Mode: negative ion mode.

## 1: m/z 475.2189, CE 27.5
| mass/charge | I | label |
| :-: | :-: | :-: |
| 475.2198 | 66 | precursor |
| 415.2346 | 10 |  |
| 313.0718 | 34 |  |
| 269.0820 | 4 |  |
| 254.0582 | 15 | C15H10O4-• |
| 251.1290 | 7 | C14H19O4- |
| 239.0350 | 18 |  |
| 211.0401 | 10 | C13H7O3- |
| 209.1187 | 7 | C12H17O3- |
| 207.1391 | 28 | C13H19O2- |
| 189.1288 | 4 |  |
| 161.0459 | 10 | C6H9O5- |
| 121.0663 | 3 |  |
| 113.0248 | 7 | C5H5O3- |
| 109.0661 | 6 | C7H9O- |
| 101.0246 | 12 | C4H5O3- |
| 89.0245 | 8 | C3H5O3- |
| 85.0297 | 7 | C4H5O2- |
| 73.0296 | 5 | C3H5O2- |
| 71.0139 | 16 | C3H3O2- |
| 61.9884 | 7 |  |
| 59.0138 | 100 | C2H3O2- |
Assignment: Likely formula C22H36O11 ([M-H]-, ion C22H35O11-). Confidence 0.87.

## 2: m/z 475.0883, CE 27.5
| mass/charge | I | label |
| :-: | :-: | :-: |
| 475.0887 | 5 | precursor |
| 400.0756 | 10 |  |
| 399.0723 | 100 | C20H15O9- (loss of C2H4O3) |
| 355.0822 | 8 | C19H15O7- |
| 340.0589 | 5 |  |
| 325.0353 | 8 | C17H9O7- |
| 298.0480 | 8 |  |
| 296.0685 | 3 |  |
| 295.0609 | 5 | C17H11O5- |
| 281.0462 | 4 | C16H9O5- |
| 267.0637 | 4 |  |
| 267.0308 | 5 |  |
| 259.9961 | 27 |  |
| 253.0505 | 6 | C15H9O4- |
| 209.1186 | 6 |  |
| 71.0136 | 4 |  |
| 59.0138 | 6 | C2H3O2- |
Assignment: Likely formula C22H20O12 ([M-H]-, ion C22H19O12-). Confidence 0.78.

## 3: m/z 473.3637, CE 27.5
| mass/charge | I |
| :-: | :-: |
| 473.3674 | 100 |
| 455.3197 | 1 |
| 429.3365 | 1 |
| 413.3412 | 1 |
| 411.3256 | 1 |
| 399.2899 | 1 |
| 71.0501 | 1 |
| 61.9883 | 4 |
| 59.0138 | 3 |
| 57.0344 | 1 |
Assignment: Small ions: 71.0501 C4H7O-, 59.0138 C2H3O2-, 57.0344 C3H5O-.

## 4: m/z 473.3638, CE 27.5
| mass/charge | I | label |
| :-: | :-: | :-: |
| 473.3656 | 100 | precursor |
| 429.3319 | 1 |  |
| 413.3059 | 1 | C27H41O3- (loss of C3H8O) |
| 261.1864 | 2 | C17H25O2- |
| 221.1913 | 1 | C15H25O- |
| 61.9883 | 2 |  |
| 59.0138 | 1 | C2H3O2- |
Assignment: Best ion formula, uncertain: C30H49O4-. Confidence 0.68.

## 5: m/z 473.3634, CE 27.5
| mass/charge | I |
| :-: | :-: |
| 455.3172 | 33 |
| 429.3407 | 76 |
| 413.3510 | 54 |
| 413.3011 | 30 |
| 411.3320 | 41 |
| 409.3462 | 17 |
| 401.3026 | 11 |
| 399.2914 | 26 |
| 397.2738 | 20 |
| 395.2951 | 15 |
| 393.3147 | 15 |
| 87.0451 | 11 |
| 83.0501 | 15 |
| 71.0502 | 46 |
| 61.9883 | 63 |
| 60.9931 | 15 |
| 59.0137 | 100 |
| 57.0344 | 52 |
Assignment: Small ions: 87.0451 C4H7O2-, 83.0501 C5H7O-, 71.0502 C4H7O-, 59.0137 C2H3O2-, 57.0344 C3H5O-.

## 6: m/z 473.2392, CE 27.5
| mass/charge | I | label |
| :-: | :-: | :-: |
| 283.0493 | 4 |  |
| 252.1690 | 8 |  |
| 251.1653 | 96 | C15H23O3- |
| 209.1187 | 8 | C12H17O3- |
| 137.0974 | 11 | C9H13O- |
| 113.0245 | 4 |  |
| 102.9860 | 4 |  |
| 101.0247 | 5 | C4H5O3- |
| 89.0246 | 3 |  |
| 85.0297 | 4 |  |
| 71.0138 | 8 | C3H3O2- |
| 61.9883 | 10 |  |
| 59.0138 | 100 | C2H3O2- |
Assignment: Best ion formula, uncertain: C23H37O10-. Confidence 0.83.

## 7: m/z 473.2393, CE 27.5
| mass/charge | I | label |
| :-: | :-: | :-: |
| 321.1558 | 4 |  |
| 179.0718 | 4 | C10H11O3- |
| 179.0567 | 23 | C6H11O6- |
| 164.0481 | 5 |  |
| 161.0459 | 7 | C6H9O5- |
| 149.0458 | 3 |  |
| 143.0352 | 5 | C6H7O4- |
| 131.0352 | 3 |  |
| 125.0247 | 7 | C6H5O3- |
| 123.0090 | 3 |  |
| 119.0493 | 3 |  |
| 119.0352 | 20 | C4H7O4- |
| 113.0246 | 17 | C5H5O3- |
| 101.0246 | 22 | C4H5O3- |
| 89.0245 | 57 | C3H5O3- |
| 85.0296 | 6 | C4H5O2- |
| 71.0138 | 43 | C3H3O2- |
| 61.9883 | 7 |  |
| 59.0138 | 100 | C2H3O2- |
Assignment: Likely formula C23H38O10 ([M-H]-, ion C23H37O10-). Confidence 0.83.

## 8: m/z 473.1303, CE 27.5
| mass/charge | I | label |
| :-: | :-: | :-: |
| 473.1284 | 100 | precursor |
| 437.1088 | 19 | C20H21O11- (loss of 2 H2O) |
| 413.2179 | 5 |  |
| 371.0984 | 23 | C16H19O10- |
| 315.0727 | 8 | C13H15O9- |
| 271.0457 | 19 | C11H11O8- |
| 211.0250 | 14 | C9H7O6- |
| 169.0143 | 7 | C7H5O5- |
| 167.0352 | 15 | C8H7O4- |
| 153.0197 | 48 | C7H5O4- |
| 152.0118 | 74 | C7H4O4-• |
| 125.0246 | 11 | C6H5O3- |
| 109.0298 | 79 | C6H5O2- |
| 108.0219 | 81 | C6H4O2-• |
| 101.0245 | 7 | C4H5O3- |
| 99.0453 | 6 | C5H7O2- |
| 89.0247 | 6 | C3H5O3- |
| 87.0089 | 10 | C3H3O3- |
| 73.0294 | 6 | C3H5O2- |
| 71.0503 | 10 | C4H7O- |
| 71.0139 | 8 | C3H3O2- |
| 59.0138 | 32 | C2H3O2- |
Assignment: Likely formula C20H26O13 ([M-H]-, ion C20H25O13-). Confidence 0.76.

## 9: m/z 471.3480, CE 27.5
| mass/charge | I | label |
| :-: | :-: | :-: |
| 471.3481 | 100 | precursor |
| 408.3348 | 1 |  |
| 407.3321 | 4 | C29H43O- (loss of CH2O2 + H2O) |
Assignment: Best ion formula, uncertain: C30H47O4-. Confidence 0.78.

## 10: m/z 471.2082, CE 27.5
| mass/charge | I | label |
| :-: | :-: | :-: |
| 411.1873 | 23 | C17H31O11- (loss of C2H4O2) |
| 279.1450 | 84 | C12H23O7- |
| 169.0145 | 9 | C7H5O5- |
| 161.0458 | 12 | C6H9O5- |
| 152.0118 | 10 |  |
| 131.0352 | 28 | C5H7O4- |
| 125.0247 | 11 | C6H5O3- |
| 121.0297 | 8 | C7H5O2- |
| 117.9291 | 8 |  |
| 116.9287 | 100 |  |
| 115.9210 | 29 |  |
| 113.0247 | 13 | C5H5O3- |
| 109.0297 | 7 | C6H5O2- |
| 108.0218 | 9 |  |
| 101.0245 | 34 | C4H5O3- |
| 99.9259 | 19 |  |
| 99.0090 | 6 | C4H3O3- |
| 85.0296 | 19 | C4H5O2- |
| 73.0296 | 12 | C3H5O2- |
| 71.0139 | 32 | C3H3O2- |
| 61.9883 | 13 |  |
| 59.0138 | 59 | C2H3O2- |
Assignment: The ion is C19H35O13-. Confidence 0.98.

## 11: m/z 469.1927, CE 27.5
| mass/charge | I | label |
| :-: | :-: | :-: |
| 339.1295 | 23 | C13H23O10- |
| 300.9987 | 7 |  |
| 299.9909 | 7 |  |
| 297.1190 | 32 | C11H21O9- |
| 279.1085 | 88 | C11H19O8- |
| 201.0769 | 15 | C9H13O5- |
| 177.0770 | 7 | C7H13O5- |
| 161.0457 | 8 | C6H9O5- |
| 139.0403 | 9 | C7H7O3- |
| 135.0665 | 17 | C5H11O4- |
| 119.0352 | 14 | C4H7O4- |
| 113.0247 | 18 | C5H5O3- |
| 101.0246 | 29 | C4H5O3- |
| 96.9602 | 39 |  |
| 89.0246 | 23 | C3H5O3- |
| 85.0660 | 15 | C5H9O- |
| 85.0296 | 20 | C4H5O2- |
| 83.0139 | 7 | C4H3O2- |
| 73.0295 | 20 | C3H5O2- |
| 71.0138 | 39 | C3H3O2- |
| 61.9883 | 7 |  |
| 59.0138 | 100 | C2H3O2- |
Assignment: Best ion formula, uncertain: C19H33O13-. Confidence 0.89.

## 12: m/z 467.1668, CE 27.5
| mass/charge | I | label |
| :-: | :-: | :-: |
| 467.1707 | 8 | precursor |
| 365.1357 | 14 | C17H21N2O7- |
| 324.1277 | 7 |  |
| 323.1248 | 100 | C15H19N2O6- |
| 305.1144 | 61 | C15H17N2O5- |
| 229.0979 | 21 | C13H13N2O2- |
| 203.1184 | 8 | C12H15N2O- |
| 203.0827 | 33 | C11H11N2O2- |
| 201.1040 | 7 | C12H13N2O- |
| 189.0671 | 80 | C10H9N2O2- |
| 187.0882 | 5 | C11H11N2O- |
| 175.0879 | 31 | C10H11N2O- |
| 161.0723 | 42 | C9H9N2O- |
| 161.0459 | 11 | C6H9O5- |
| 160.0645 | 15 | C9H8N2O-• |
| 125.0247 | 10 | C6H5O3- |
| 101.0245 | 13 | C4H5O3- |
| 99.0453 | 20 | C5H7O2- |
| 73.0295 | 4 | C3H5O2- |
| 71.0139 | 10 | C3H3O2- |
| 59.0138 | 24 | C2H3O2- |
| 57.0345 | 44 | C3H5O- |
Assignment: Best ion formula, uncertain: C21H27N2O10-. Confidence 0.63.

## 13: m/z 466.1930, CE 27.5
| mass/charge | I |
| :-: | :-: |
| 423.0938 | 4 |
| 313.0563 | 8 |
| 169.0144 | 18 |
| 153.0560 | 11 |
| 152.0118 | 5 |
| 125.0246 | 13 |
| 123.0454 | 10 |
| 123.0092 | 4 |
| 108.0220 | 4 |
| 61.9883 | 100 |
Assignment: Tentative formulas, best first: C19H32NO12- 0.88. If C19H32NO12-: assigned ions: 169.0144 C7H5O5-, 153.0560 C8H9O3-, 125.0246 C6H5O3-, 123.0454 C7H7O2-.

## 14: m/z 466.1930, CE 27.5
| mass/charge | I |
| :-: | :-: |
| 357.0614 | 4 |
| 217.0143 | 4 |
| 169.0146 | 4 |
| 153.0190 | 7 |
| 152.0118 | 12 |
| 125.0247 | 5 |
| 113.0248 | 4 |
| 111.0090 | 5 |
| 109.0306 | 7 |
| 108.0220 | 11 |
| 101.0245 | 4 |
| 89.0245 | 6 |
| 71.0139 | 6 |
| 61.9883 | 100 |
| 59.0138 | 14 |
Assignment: Tentative formulas, best first: C19H32NO12- 0.90. If C19H32NO12-: main product ions: 169.0146 C7H5O5-, 153.0190 C7H5O4-, 125.0247 C6H5O3-, 111.0090 C5H3O3-, 101.0245 C4H5O3-, 89.0245 C3H5O3-, 71.0139 C3H3O2-, 59.0138 C2H3O2-.

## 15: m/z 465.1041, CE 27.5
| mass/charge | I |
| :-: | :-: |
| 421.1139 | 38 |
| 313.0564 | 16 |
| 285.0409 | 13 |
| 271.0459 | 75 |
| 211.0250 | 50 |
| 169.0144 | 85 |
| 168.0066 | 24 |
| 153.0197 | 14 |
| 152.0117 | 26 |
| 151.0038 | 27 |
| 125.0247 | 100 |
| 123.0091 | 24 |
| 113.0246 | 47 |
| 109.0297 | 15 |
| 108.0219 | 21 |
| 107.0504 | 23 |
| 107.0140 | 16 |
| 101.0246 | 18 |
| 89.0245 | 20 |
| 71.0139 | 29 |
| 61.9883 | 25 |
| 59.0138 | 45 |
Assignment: Losses from the precursor: C6H12O6 to 285.0409. Tentative formulas, best first: C21H21O12- 0.76; C22H17N4O8- 0.17. If C21H21O12-: main product ions: 421.1139 C20H21O10-, 313.0564 C13H13O9-, 285.0409 C15H9O6-, 271.0459 C11H11O8-, 211.0250 C9H7O6-, 169.0144 C7H5O5-, 153.0197 C7H5O4-, 125.0247 C6H5O3-, 113.0246 C5H5O3-, 109.0297 C6H5O2-, 107.0504 C7H7O-, 101.0246 C4H5O3-, 89.0245 C3H5O3-, 71.0139 C3H3O2-, 59.0138 C2H3O2-. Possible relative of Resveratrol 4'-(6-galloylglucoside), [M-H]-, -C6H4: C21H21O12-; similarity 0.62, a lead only.

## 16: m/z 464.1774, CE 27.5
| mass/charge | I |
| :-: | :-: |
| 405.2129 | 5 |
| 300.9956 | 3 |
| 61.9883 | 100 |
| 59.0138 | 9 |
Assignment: Small ions: 59.0138 C2H3O2-. Tentative formulas, best first: C19H30NO12- 0.75.

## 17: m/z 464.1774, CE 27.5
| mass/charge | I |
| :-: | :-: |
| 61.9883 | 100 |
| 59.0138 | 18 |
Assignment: Small ions: 59.0138 C2H3O2-. Tentative formulas, best first: C19H30NO12- 0.84.

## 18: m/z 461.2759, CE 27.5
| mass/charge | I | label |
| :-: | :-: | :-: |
| 401.2556 | 14 | C21H37O7- (loss of C2H4O2) |
| 161.0457 | 5 | C6H9O5- |
| 101.0245 | 3 |  |
| 71.0139 | 6 | C3H3O2- |
| 61.9883 | 9 |  |
| 59.0138 | 100 | C2H3O2- |
Assignment: Best ion formula, uncertain: C23H41O9-. Confidence 0.83.

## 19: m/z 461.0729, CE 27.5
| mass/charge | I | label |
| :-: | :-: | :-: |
| 316.0186 | 7 |  |
| 315.0702 | 21 |  |
| 315.0149 | 94 |  |
| 300.9944 | 5 |  |
| 299.9912 | 100 |  |
| 299.0197 | 6 |  |
| 281.1757 | 4 |  |
| 271.0240 | 5 |  |
| 270.9880 | 4 |  |
| 270.0167 | 8 |  |
| 241.0143 | 5 |  |
| 163.0406 | 4 | C9H7O3- |
| 153.0197 | 20 | C7H5O4- |
| 152.0118 | 46 | C7H4O4-• |
| 145.0298 | 40 | C9H5O2- |
| 119.0506 | 4 |  |
| 117.0348 | 11 | C8H5O- |
| 109.0285 | 19 |  |
| 108.0219 | 30 | C6H4O2-• |
| 101.0245 | 6 | C4H5O3- |
| 71.0129 | 7 |  |
| 59.0129 | 18 |  |
Assignment: Best ion formula, uncertain: C21H17O12-. Confidence 0.61.

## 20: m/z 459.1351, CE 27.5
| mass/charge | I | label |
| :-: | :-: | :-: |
| 117.0195 | 100 | C4H5O4- |
| 116.9288 | 9 |  |
| 99.0089 | 5 | C4H3O3- |
| 73.0295 | 40 | C3H5O2- |
| 61.9883 | 29 |  |
Assignment: Best ion formula, uncertain: C16H27O15-. Confidence 0.76.

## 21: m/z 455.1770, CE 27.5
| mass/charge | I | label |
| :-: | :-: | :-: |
| 417.1405 | 7 |  |
| 325.1138 | 15 | C12H21O10- |
| 283.1034 | 29 | C10H19O9- |
| 265.0926 | 79 | C10H17O8- |
| 187.0615 | 9 | C8H11O5- |
| 169.0145 | 23 | C7H5O5- |
| 168.0065 | 15 | C7H4O5-• |
| 161.0459 | 8 | C6H9O5- |
| 145.0507 | 8 | C6H9O4- |
| 139.0402 | 8 | C7H7O3- |
| 125.0246 | 35 | C6H5O3- |
| 121.0508 | 16 | C4H9O4- |
| 119.0352 | 11 | C4H7O4- |
| 113.0246 | 20 | C5H5O3- |
| 101.0246 | 32 | C4H5O3- |
| 89.0245 | 23 | C3H5O3- |
| 85.0660 | 13 | C5H9O- |
| 85.0296 | 17 | C4H5O2- |
| 83.0139 | 9 | C4H3O2- |
| 73.0295 | 12 | C3H5O2- |
| 71.0138 | 39 | C3H3O2- |
| 59.0138 | 100 | C2H3O2- |
Assignment: Likely formula C18H32O13 ([M-H]-, ion C18H31O13-). Confidence 0.80.
Possible structures for C18H32O13 [M-H]- (probability): 0.04 alpha-Rhap-(1->2)-[alpha-Rhap-(1->3)]-Rhap, CC1OC(OC2C(O)OC(C)C(O)C2OC2OC(C)C(O)C(O)C2O)C(O)C(O)C1O; 0.04 alpha-Abep-(1->3)-Manp-(1->4)-Rhap, CC1OC(OC2C(O)C(CO)OC(OC3C(C)OC(O)C(O)C3O)C2O)C(O)CC1O; 0.03 CC1OC(OC2C(O)C(C)OC(O)C2OC2OC(CO)C(O)C(O)C2O)C(O)CC1O; 0.89 other

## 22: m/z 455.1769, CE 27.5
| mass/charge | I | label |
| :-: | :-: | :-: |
| 265.0926 | 15 | C10H17O8- |
| 223.0823 | 10 | C8H15O7- |
| 139.0405 | 4 | C7H7O3- |
| 101.0246 | 5 | C4H5O3- |
| 71.0138 | 5 | C3H3O2- |
| 61.9883 | 26 |  |
| 59.0138 | 100 | C2H3O2- |
Assignment: Best ion formula, uncertain: C18H31O13-. Confidence 0.63.

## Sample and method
Source given for the study: Quercus aliena var. acutiserrata
Mass spectrometer: Q Exactive
Study: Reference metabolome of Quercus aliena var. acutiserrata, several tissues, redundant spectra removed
